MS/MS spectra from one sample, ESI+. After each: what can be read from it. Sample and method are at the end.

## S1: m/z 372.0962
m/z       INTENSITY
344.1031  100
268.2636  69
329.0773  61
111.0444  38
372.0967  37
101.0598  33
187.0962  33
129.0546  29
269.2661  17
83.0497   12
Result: Precursor loses CO to 344.1031. The ion is C21H14N3O4+. This scan alone may not settle the call. tR 8.9 min.

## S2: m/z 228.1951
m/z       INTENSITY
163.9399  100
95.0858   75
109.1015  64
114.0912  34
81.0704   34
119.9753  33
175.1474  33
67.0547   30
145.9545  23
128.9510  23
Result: The ion is C13H26NO2+. Estimated probability 1.00. tR 8.9 min.

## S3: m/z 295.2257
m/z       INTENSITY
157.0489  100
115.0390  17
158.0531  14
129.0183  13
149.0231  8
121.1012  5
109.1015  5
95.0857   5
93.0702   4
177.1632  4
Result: The ion is C18H31O3+. This scan alone may not settle the call. Much of the strong signal is not assigned to this ion. tR 8.9 min.

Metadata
Listed for the study as a whole: Bacteria, Fungi
Instrument: Q Exactive Plus
Sample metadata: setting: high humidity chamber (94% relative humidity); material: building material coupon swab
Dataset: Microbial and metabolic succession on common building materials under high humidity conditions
